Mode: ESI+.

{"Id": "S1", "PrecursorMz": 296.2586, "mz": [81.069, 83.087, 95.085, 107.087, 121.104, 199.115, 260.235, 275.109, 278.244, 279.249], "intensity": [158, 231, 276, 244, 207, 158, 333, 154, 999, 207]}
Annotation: Ion formula C18H34NO2+; adduct and structure open. RT 6.0 min.

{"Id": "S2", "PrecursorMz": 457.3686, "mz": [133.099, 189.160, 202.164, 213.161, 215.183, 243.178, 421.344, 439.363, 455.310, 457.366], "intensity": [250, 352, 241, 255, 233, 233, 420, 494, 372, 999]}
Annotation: Ion formula C30H49O3+; adduct and structure open. This scan alone may not settle the call. Much of the strong signal is not assigned to this ion. RT 5.6 min.

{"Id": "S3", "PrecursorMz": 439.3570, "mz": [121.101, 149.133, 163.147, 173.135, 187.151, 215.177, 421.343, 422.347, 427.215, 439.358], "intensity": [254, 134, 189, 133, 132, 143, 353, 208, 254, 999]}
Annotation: Ion formula C30H47O2+; adduct and structure open. RT 5.7 min.

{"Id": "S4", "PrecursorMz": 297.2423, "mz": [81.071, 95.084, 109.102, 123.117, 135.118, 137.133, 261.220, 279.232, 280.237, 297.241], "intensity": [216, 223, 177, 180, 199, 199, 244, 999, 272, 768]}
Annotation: Ion C18H33O3+, likely [M+H]+ of C18H32O3; structure open. This scan alone may not settle the call. Confidence 0.87. RT 5.8 min.
Fragment ions: m/z 297.241 C18H33O3+ precursor; m/z 279.232 C18H31O2+ (loss of H2O); m/z 261.220 C18H29O+ (loss of 2 H2O); m/z 137.133 C10H17+; m/z 135.118 C10H15+; m/z 123.117 C9H15+; m/z 109.102 C8H13+; m/z 81.071 C6H9+

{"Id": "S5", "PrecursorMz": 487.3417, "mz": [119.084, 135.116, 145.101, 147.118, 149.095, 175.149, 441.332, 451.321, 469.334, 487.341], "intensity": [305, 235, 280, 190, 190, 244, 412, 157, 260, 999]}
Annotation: Ion formula C30H47O5+; adduct and structure open. RT 5.9 min.

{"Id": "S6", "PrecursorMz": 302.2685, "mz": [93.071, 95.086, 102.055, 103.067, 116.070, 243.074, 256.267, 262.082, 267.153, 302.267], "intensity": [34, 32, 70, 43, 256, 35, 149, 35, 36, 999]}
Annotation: Ion formula C17H36NO3+; adduct and structure open. RT 6.0 min.

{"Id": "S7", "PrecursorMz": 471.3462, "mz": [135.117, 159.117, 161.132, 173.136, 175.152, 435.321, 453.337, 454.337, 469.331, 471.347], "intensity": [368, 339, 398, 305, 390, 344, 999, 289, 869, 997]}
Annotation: Ion formula C30H47O4+; adduct and structure open. RT 5.6 min.

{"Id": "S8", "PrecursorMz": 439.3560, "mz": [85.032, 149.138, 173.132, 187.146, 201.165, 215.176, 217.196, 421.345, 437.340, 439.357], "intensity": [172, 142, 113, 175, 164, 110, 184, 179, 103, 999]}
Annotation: Ion formula C30H47O2+; adduct and structure open. RT 5.8 min.

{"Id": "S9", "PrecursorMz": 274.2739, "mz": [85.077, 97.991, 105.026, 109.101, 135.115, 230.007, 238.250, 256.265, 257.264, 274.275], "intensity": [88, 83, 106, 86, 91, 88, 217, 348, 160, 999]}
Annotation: Tentative composition C16H36NO2+. RT 6.0 min.

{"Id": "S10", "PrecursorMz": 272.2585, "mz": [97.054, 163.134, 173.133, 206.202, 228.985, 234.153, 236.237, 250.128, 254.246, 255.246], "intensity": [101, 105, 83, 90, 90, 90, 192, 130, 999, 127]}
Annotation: Ion formula C16H34NO2+; adduct and structure open. RT 5.7 min.

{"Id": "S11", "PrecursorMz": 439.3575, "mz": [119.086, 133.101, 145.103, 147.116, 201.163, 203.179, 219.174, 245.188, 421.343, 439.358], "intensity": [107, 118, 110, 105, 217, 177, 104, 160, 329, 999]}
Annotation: Tentative composition C30H47O2+. RT 5.7 min.

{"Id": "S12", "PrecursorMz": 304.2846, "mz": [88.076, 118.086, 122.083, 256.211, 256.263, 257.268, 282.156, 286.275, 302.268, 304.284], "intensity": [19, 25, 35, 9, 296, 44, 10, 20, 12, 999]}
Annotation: Tentative composition C17H38NO3+. This scan alone may not settle the call. Confidence 0.89. RT 5.9 min.
Fragment ions: m/z 304.284 C17H38NO3+ precursor; m/z 286.275 C17H36NO2+ (loss of H2O); m/z 256.263 C16H34NO+ (loss of CH4O2); m/z 118.086 C5H12NO2+; m/z 88.076 C4H10NO+

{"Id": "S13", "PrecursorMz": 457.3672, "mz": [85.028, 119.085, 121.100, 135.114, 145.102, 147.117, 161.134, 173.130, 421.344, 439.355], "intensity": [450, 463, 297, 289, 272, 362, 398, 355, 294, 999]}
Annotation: Ion formula C30H49O3+; adduct and structure open. RT 5.6 min.

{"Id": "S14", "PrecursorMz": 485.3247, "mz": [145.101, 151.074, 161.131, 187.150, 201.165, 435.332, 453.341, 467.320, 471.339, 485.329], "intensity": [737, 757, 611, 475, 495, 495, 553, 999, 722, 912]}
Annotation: Small ions: 145.101 C11H13+. RT 5.5 min.

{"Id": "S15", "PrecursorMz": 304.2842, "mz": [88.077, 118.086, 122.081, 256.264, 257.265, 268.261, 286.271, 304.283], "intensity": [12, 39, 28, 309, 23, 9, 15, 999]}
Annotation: Tentatively N,N-bis(2-hydroxyethyl)tridecan-1-amine oxide, CCCCCCCCCCCCC[N+]([O-])(CCO)CCO or a related isomer (C17H37NO3, [M+H]+). Likely class: Organonitrogen compounds. Confidence 0.52. RT 5.9 min.
Fragment ions: m/z 304.283 C17H38NO3+ precursor; m/z 256.264 C16H34NO+ (loss of CH4O2); m/z 122.081 C4H12NO3+; m/z 118.086 C5H12NO2+
Structure candidates for C17H37NO3 [M+H]+, most likely first: N,N-bis(2-hydroxyethyl)tridecan-1-amine oxide, CCCCCCCCCCCCC[N+]([O-])(CCO)CCO (40%); none of these (60%)

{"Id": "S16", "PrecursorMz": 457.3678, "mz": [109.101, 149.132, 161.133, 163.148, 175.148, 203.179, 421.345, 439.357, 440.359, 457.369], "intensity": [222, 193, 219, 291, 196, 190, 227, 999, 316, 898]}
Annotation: Ion C30H49O3+, likely [M+H]+ of C30H48O3; structure open. Confidence 0.86. RT 5.8 min.
Fragment ions: m/z 457.369 C30H49O3+ precursor; m/z 439.357 C30H47O2+ (loss of H2O); m/z 421.345 C30H45O+ (loss of 2 H2O); m/z 203.179 C15H23+; m/z 175.148 C13H19+; m/z 163.148 C12H19+; m/z 161.133 C12H17+; m/z 149.132 C11H17+; m/z 109.101 C8H13+

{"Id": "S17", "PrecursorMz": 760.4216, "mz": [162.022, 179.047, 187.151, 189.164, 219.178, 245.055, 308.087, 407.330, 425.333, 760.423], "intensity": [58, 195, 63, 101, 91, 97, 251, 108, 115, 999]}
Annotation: Not annotated. RT 6.0 min.

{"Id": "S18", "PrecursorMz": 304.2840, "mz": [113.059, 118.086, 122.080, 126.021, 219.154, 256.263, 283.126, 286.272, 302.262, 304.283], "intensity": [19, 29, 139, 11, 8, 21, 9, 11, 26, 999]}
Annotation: Tentative composition C17H38NO3+. Confidence 0.60. RT 5.7 min.
Fragment ions: m/z 304.283 C17H38NO3+ precursor; m/z 256.263 C16H34NO+ (loss of CH4O2); m/z 122.080 C4H12NO3+; m/z 118.086 C5H12NO2+

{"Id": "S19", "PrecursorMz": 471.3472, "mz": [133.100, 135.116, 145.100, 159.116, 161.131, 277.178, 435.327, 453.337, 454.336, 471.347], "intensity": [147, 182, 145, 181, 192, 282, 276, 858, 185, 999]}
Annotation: Ion formula C30H47O4+; adduct and structure open. RT 5.7 min.

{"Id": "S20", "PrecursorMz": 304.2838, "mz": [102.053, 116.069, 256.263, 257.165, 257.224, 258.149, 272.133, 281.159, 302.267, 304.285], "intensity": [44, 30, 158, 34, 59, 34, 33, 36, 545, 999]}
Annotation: Tentative composition C17H38NO3+. RT 6.0 min.

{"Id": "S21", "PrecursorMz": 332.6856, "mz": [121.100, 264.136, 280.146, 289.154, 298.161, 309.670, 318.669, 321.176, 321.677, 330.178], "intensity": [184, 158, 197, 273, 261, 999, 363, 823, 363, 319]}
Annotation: Small ions: 121.100 C9H13+. RT 5.6 min.

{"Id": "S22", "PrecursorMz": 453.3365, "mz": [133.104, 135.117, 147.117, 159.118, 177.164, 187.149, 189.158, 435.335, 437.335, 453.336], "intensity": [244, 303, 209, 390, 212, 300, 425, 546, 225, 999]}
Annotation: Ion formula C30H45O3+; adduct and structure open. RT 5.7 min.

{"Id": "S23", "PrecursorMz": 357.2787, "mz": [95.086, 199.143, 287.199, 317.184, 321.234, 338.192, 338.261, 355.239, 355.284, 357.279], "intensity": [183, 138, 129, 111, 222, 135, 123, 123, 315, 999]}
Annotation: Ion formula C24H37O2+; adduct and structure open. This scan alone may not settle the call. RT 5.6 min.

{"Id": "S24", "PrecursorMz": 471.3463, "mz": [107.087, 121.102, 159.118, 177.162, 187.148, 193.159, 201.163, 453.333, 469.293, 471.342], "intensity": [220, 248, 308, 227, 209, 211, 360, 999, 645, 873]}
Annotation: No annotation. RT 5.5 min.

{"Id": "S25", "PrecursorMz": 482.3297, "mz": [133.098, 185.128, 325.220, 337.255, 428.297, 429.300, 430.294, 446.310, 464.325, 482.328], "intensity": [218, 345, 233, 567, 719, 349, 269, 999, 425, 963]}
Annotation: Mass differences fit 2 H2O to 446.310, 3 H2O to 428.297. RT 5.6 min.

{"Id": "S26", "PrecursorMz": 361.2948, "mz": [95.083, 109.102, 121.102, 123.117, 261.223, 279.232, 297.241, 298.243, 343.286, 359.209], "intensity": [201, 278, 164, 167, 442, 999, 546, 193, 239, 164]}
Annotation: Ion C20H41O5+, likely [M+H]+ of C20H40O5; structure open. RT 5.9 min.

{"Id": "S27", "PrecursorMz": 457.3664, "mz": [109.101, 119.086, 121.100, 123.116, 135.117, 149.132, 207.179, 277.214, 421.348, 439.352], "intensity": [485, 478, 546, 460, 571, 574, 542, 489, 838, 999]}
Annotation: Ion formula C30H49O3+; adduct and structure open. RT 5.7 min.

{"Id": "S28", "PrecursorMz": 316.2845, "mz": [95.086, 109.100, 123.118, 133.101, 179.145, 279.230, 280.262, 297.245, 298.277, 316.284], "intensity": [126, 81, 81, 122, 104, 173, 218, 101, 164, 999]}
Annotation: Ion formula C18H38NO3+; adduct and structure open. RT 5.9 min.

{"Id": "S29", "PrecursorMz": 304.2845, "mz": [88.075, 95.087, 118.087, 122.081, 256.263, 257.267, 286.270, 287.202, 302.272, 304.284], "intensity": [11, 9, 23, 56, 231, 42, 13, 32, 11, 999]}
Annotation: Tentative composition C17H38NO3+. This scan alone may not settle the call. Confidence 0.78. RT 5.9 min.
Fragment ions: m/z 304.284 C17H38NO3+ precursor; m/z 256.263 C16H34NO+ (loss of CH4O2); m/z 122.081 C4H12NO3+; m/z 88.075 C4H10NO+

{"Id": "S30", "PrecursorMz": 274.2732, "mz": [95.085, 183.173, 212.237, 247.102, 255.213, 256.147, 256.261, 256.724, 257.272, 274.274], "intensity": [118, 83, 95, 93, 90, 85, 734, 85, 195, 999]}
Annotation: Tentative composition C16H36NO2+. RT 6.0 min.

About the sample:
Species: Mus musculus
MS platform: maXis
Preparation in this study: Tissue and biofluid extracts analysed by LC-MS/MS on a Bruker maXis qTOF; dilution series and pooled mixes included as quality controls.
Treatment: poly I:C, Streptococcus
Material: feces
Study: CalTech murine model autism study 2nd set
